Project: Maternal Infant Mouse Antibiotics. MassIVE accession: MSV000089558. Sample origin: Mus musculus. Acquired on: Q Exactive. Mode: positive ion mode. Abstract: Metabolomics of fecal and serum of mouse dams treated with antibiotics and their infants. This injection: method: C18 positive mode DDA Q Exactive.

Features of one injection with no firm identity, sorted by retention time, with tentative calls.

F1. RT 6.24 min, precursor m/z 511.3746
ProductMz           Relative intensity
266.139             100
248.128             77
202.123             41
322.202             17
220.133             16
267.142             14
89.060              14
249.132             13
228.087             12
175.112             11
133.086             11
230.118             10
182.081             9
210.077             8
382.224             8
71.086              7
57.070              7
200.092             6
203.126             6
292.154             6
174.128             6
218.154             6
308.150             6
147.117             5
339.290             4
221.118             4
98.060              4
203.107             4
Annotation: Tentative formulas, best first: C28H51N2O6+ (84% of fragment height). Under C28H51N2O6+: assigned ions: 382.224 C20H32NO6+, 339.290 C21H39O3+, 322.202 C18H28NO4+, 266.139 C14H20NO4+, 248.128 C14H18NO3+, 230.118 C14H16NO2+, 228.087 C10H14NO5+, 221.118 C13H17O3+, 220.133 C13H18NO2+, 218.154 C14H20NO+, 210.077 C10H12NO4+, 203.107 C13H15O2+, 202.123 C13H16NO+, 200.092 C9H14NO4+, 182.081 C9H12NO3+, 175.112 C12H15O+, 174.128 C12H16N+, 147.117 C11H15+, 98.060 C5H8NO+, 71.086 C5H11+, 57.070 C4H9+.

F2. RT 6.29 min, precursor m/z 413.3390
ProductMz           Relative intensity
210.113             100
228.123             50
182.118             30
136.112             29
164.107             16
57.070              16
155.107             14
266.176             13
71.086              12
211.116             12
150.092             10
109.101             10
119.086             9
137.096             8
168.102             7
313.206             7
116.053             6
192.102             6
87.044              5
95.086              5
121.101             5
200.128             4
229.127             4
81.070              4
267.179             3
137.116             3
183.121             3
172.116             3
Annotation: Tentative composition C23H45N2O4+. Estimated probability 0.78.
Peak formulas, by exact mass: 228.123 = C11H18NO4+; 210.113 = C11H16NO3+; 200.128 = C10H18NO3+; 192.102 = C11H14NO2+; 182.118 = C10H16NO2+; 168.102 = C9H14NO2+; 164.107 = C10H14NO+; 155.107 = C9H15O2+; 150.092 = C9H12NO+; 137.096 = C9H13O+; 136.112 = C9H14N+; 121.101 = C9H13+; 119.086 = C9H11+; 109.101 = C8H13+; 95.086 = C7H11+; 87.044 = C4H7O2+; 71.086 = C5H11+; 57.070 = C4H9+

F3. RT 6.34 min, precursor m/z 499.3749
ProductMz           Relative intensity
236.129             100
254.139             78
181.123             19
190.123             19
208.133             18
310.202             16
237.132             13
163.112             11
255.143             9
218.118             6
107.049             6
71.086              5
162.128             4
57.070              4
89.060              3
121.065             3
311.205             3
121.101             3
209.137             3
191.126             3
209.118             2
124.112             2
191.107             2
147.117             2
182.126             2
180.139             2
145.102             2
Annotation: Tentative composition C27H51N2O6+. Estimated probability 0.61.
Peak formulas, by exact mass: 310.202 = C17H28NO4+; 254.139 = C13H20NO4+; 236.129 = C13H18NO3+; 218.118 = C13H16NO2+; 208.133 = C12H18NO2+; 190.123 = C12H16NO+; 181.123 = C11H17O2+; 163.112 = C11H15O+; 162.128 = C11H16N+; 107.049 = C7H7O+; 71.086 = C5H11+

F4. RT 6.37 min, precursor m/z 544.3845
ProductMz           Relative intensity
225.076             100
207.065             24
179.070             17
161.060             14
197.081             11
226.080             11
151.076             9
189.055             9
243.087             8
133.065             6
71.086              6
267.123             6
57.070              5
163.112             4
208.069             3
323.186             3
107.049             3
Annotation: Fragments with one fitting formula: 151.076 C9H11O2+, 71.086 C5H11+.

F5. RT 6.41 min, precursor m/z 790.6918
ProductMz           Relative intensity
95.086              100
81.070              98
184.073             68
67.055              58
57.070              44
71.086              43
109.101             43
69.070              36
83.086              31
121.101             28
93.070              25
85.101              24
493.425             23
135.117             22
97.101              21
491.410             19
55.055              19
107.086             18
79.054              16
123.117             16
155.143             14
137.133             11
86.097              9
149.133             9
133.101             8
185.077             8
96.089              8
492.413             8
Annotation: Fragments with one fitting formula: 155.143 C10H19O+, 149.133 C11H17+, 137.133 C10H17+, 135.117 C10H15+, 133.101 C10H13+, 123.117 C9H15+, 121.101 C9H13+, 109.101 C8H13+, 107.086 C8H11+, 97.101 C7H13+, 95.086 C7H11+, 93.070 C7H9+, 86.097 C5H12N+, 85.101 C6H13+, 83.086 C6H11+, 81.070 C6H9+, 79.054 C6H7+, 71.086 C5H11+, 69.070 C5H9+, 67.055 C5H7+, 57.070 C4H9+, 55.055 C4H7+.

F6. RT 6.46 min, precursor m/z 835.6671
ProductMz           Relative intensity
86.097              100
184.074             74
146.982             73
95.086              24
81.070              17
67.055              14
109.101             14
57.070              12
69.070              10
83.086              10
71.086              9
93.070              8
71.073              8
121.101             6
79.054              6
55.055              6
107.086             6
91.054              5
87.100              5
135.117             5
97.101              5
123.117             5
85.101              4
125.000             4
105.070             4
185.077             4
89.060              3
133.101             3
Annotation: Tentative composition C47H93N2NaO6P+. Estimated probability 0.65.
Peak formulas, by exact mass: 146.982 = C2H5NaO4P+; 135.117 = C10H15+; 123.117 = C9H15+; 121.101 = C9H13+; 109.101 = C8H13+; 107.086 = C8H11+; 97.101 = C7H13+; 95.086 = C7H11+; 93.070 = C7H9+; 91.054 = C7H7+; 86.097 = C5H12N+; 85.101 = C6H13+; 83.086 = C6H11+; 81.070 = C6H9+; 79.054 = C6H7+; 71.086 = C5H11+; 69.070 = C5H9+; 67.055 = C5H7+; 57.070 = C4H9+; 55.055 = C4H7+

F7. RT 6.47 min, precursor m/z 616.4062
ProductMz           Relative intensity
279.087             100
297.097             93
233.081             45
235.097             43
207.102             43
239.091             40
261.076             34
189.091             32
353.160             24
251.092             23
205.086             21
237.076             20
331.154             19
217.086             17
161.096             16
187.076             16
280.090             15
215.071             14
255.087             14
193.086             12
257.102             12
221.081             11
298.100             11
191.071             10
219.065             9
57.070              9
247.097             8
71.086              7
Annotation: Fragments with one fitting formula: 71.086 C5H11+, 57.070 C4H9+.

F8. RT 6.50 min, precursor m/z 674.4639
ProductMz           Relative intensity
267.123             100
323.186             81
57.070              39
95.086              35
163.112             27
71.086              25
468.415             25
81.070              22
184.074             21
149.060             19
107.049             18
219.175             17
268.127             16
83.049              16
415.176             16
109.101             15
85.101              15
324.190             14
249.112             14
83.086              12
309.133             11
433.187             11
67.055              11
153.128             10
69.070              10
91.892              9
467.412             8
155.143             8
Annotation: Tentatively CC(C)(C)c1cc(CCC(=O)OCC(CO)(CO)COC(=O)CCc2cc(C(C)(C)C)c(O)c(C(C)(C)C)c2)cc(C(C)(C)C)c1O (C39H60O8, [M+NH4]+). Likely class: Benzene and substituted derivatives. A better scan would help confirm this. Estimated probability 0.64.
Chance of each structure for C39H60O8 [M+NH4]+: CC(C)(C)c1cc(CCC(=O)OCC(CO)(CO)COC(=O)CCc2cc(C(C)(C)C)c(O)c(C(C)(C)C)c2)cc(C(C)(C)C)c1O: 0.64; not listed: 0.36
Peak formulas, by exact mass: 433.187 = C23H29O8+; 323.186 = C18H27O5+; 309.133 = C16H21O6+; 267.123 = C14H19O5+; 249.112 = C14H17O4+; 219.175 = C15H23O+; 184.074 = C9H12O4+•; 163.112 = C11H15O+; 155.143 = C10H19O+; 153.128 = C10H17O+; 149.060 = C9H9O2+; 109.101 = C8H13+; 107.049 = C7H7O+; 95.086 = C7H11+; 85.101 = C6H13+; 83.086 = C6H11+; 83.049 = C5H7O+; 81.070 = C6H9+; 71.086 = C5H11+; 69.070 = C5H9+; 67.055 = C5H7+; 57.070 = C4H9+

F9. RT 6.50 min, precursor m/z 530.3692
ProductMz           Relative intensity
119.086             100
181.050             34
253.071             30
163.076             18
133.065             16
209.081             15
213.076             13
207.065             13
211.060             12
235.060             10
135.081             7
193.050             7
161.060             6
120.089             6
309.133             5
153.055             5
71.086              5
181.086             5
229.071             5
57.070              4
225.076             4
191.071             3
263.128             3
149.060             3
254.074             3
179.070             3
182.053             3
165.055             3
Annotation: Tentative composition C28H52NO8+. Estimated probability 0.54.
Peak formulas, by exact mass: 253.071 = C12H13O6+; 235.060 = C12H11O5+; 229.071 = C10H13O6+; 213.076 = C10H13O5+; 211.060 = C10H11O5+; 209.081 = C11H13O4+; 207.065 = C11H11O4+; 193.050 = C10H9O4+; 181.086 = C10H13O3+; 181.050 = C9H9O4+; 163.076 = C10H11O2+; 161.060 = C10H9O2+; 153.055 = C8H9O3+; 135.081 = C9H11O+; 133.065 = C9H9O+; 119.086 = C9H11+; 71.086 = C5H11+; 57.070 = C4H9+

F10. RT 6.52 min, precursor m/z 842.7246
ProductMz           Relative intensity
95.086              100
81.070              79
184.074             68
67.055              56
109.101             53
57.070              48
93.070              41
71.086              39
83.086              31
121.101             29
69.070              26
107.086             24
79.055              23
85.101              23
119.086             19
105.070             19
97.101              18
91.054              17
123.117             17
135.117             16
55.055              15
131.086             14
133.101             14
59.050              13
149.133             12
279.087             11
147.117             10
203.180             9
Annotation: Fragments with one fitting formula: 149.133 C11H17+, 147.117 C11H15+, 135.117 C10H15+, 133.101 C10H13+, 131.086 C10H11+, 123.117 C9H15+, 121.101 C9H13+, 119.086 C9H11+, 109.101 C8H13+, 107.086 C8H11+, 105.070 C8H9+, 97.101 C7H13+, 95.086 C7H11+, 93.070 C7H9+, 91.054 C7H7+, 85.101 C6H13+, 83.086 C6H11+, 81.070 C6H9+, 79.055 C6H7+, 71.086 C5H11+, 69.070 C5H9+, 67.055 C5H7+, 59.050 C3H7O+, 57.070 C4H9+.

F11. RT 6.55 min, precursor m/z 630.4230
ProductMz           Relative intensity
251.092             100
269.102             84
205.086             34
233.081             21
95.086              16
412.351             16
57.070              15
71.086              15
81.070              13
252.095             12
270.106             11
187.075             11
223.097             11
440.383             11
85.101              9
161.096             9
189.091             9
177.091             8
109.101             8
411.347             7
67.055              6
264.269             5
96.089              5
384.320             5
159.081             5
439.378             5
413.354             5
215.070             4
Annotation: Fragments with one fitting formula: 109.101 C8H13+, 95.086 C7H11+, 85.101 C6H13+, 81.070 C6H9+, 71.086 C5H11+, 67.055 C5H7+, 57.070 C4H9+.

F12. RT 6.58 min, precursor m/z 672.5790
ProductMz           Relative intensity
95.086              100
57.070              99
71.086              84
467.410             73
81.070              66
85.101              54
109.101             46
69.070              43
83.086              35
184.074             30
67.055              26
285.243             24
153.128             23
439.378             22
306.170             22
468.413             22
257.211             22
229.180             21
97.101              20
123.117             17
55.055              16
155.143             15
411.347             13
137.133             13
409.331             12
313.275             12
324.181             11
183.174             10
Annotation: Tentative formulas, best first: C39H78NO7+ (96% of fragment height). Under C39H78NO7+: fragments: 467.410 C29H55O4+, 439.378 C27H51O4+, 411.347 C25H47O4+, 313.275 C19H37O3+, 285.243 C17H33O3+, 257.211 C15H29O3+, 229.180 C13H25O3+, 183.174 C12H23O+, 155.143 C10H19O+, 153.128 C10H17O+, 137.133 C10H17+, 123.117 C9H15+, 109.101 C8H13+, 97.101 C7H13+, 95.086 C7H11+, 85.101 C6H13+, 83.086 C6H11+, 81.070 C6H9+, 71.086 C5H11+, 69.070 C5H9+, 67.055 C5H7+, 57.070 C4H9+, 55.055 C4H7+.

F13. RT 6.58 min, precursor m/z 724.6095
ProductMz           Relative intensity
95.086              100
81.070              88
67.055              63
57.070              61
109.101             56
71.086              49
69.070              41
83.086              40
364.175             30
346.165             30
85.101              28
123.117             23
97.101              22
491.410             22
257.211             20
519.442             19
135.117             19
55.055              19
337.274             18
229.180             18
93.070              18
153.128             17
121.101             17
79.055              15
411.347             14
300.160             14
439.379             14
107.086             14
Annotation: Tentative composition C43H82NO7+.
Peak formulas, by exact mass: 519.442 = C33H59O4+; 491.410 = C31H55O4+; 439.379 = C27H51O4+; 411.347 = C25H47O4+; 337.274 = C21H37O3+; 300.160 = C18H22NO3+; 257.211 = C15H29O3+; 229.180 = C13H25O3+; 153.128 = C10H17O+; 135.117 = C10H15+; 123.117 = C9H15+; 121.101 = C9H13+; 109.101 = C8H13+; 107.086 = C8H11+; 97.101 = C7H13+; 95.086 = C7H11+; 93.070 = C7H9+; 85.101 = C6H13+; 83.086 = C6H11+; 81.070 = C6H9+; 79.055 = C6H7+; 71.086 = C5H11+; 69.070 = C5H9+; 67.055 = C5H7+; 57.070 = C4H9+; 55.055 = C4H7+

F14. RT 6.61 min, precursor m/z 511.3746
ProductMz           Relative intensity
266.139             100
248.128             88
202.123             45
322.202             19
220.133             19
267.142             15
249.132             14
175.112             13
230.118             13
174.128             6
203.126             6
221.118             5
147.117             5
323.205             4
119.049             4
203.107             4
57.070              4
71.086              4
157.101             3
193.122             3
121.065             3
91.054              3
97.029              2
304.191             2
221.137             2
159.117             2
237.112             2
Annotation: Tentative composition C28H51N2O6+. This ion alone may not settle the call. Estimated probability 0.87.
Peak formulas, by exact mass: 322.202 = C18H28NO4+; 266.139 = C14H20NO4+; 248.128 = C14H18NO3+; 230.118 = C14H16NO2+; 221.118 = C13H17O3+; 220.133 = C13H18NO2+; 202.123 = C13H16NO+; 175.112 = C12H15O+; 174.128 = C12H16N+; 147.117 = C11H15+

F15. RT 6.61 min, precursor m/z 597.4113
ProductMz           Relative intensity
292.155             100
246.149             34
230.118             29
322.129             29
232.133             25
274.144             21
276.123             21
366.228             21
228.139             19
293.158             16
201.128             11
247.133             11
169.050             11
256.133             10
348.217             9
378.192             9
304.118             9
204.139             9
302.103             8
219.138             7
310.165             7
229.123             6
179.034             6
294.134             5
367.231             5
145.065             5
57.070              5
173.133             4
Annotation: Tentative formulas, best first: C32H57N2O8+ (92% of fragment height). Under C32H57N2O8+: fragments: 366.228 C20H32NO5+, 348.217 C20H30NO4+, 322.129 C16H20NO6+, 310.165 C16H24NO5+, 304.118 C16H18NO5+, 302.103 C16H16NO5+, 294.134 C15H20NO5+, 292.155 C16H22NO4+, 276.123 C15H18NO4+, 274.144 C16H20NO3+, 256.133 C16H18NO2+, 247.133 C15H19O3+, 246.149 C15H20NO2+, 232.133 C14H18NO2+, 230.118 C14H16NO2+, 229.123 C15H17O2+, 228.139 C15H18NO+, 219.138 C14H19O2+, 204.139 C13H18NO+, 201.128 C14H17O+, 179.034 C9H7O4+, 173.133 C13H17+, 169.050 C8H9O4+, 145.065 C10H9O+, 57.070 C4H9+.

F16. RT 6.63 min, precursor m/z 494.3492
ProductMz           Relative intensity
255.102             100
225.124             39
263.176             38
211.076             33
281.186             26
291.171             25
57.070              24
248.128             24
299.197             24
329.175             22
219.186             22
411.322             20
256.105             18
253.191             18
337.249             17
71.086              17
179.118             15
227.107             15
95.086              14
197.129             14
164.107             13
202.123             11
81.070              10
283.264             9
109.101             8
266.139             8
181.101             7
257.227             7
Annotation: Ion formula C28H48NO6+; adduct and structure open.

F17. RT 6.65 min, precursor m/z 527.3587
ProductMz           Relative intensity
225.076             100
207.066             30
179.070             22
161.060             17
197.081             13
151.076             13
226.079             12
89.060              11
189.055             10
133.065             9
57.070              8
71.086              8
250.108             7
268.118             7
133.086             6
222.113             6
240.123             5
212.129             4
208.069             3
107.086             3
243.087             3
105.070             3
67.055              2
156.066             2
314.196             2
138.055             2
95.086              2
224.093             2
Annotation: Tentative composition C29H51O8+. This ion alone may not settle the call. Estimated probability 0.70.
Peak formulas, by exact mass: 225.076 = C11H13O5+; 207.066 = C11H11O4+; 197.081 = C10H13O4+; 189.055 = C11H9O3+; 179.070 = C10H11O3+; 161.060 = C10H9O2+; 151.076 = C9H11O2+; 133.065 = C9H9O+; 71.086 = C5H11+; 57.070 = C4H9+

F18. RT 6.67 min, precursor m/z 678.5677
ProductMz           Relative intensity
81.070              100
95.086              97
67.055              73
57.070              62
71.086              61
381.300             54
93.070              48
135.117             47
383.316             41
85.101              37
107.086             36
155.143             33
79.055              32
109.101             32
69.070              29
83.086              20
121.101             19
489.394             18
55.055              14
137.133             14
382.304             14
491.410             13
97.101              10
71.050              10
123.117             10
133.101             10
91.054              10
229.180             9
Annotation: Tentative composition C39H77NNaO6+. This ion alone may not settle the call. Estimated probability 0.90.
Peak formulas, by exact mass: 383.316 = C23H43O4+; 381.300 = C23H41O4+; 229.180 = C13H25O3+; 155.143 = C10H19O+; 137.133 = C10H17+; 135.117 = C10H15+; 133.101 = C10H13+; 123.117 = C9H15+; 121.101 = C9H13+; 109.101 = C8H13+; 107.086 = C8H11+; 97.101 = C7H13+; 95.086 = C7H11+; 93.070 = C7H9+; 91.054 = C7H7+; 85.101 = C6H13+; 83.086 = C6H11+; 81.070 = C6H9+; 79.055 = C6H7+; 71.086 = C5H11+; 71.050 = C4H7O+; 69.070 = C5H9+; 67.055 = C5H7+; 57.070 = C4H9+; 55.055 = C4H7+

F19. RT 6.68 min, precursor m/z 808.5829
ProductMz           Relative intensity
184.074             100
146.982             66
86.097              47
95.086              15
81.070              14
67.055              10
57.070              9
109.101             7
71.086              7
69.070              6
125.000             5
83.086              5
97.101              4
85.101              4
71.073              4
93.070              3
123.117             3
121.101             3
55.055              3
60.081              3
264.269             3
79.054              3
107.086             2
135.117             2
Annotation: Tentative composition C44H84NNaO8P+. Likely class: Glycerophospholipids. Estimated probability 0.52.
Peak formulas, by exact mass: 146.982 = C2H5NaO4P+; 109.101 = C8H13+; 97.101 = C7H13+; 95.086 = C7H11+; 86.097 = C5H12N+; 85.101 = C6H13+; 83.086 = C6H11+; 81.070 = C6H9+; 71.086 = C5H11+; 69.070 = C5H9+; 67.055 = C5H7+; 57.070 = C4H9+
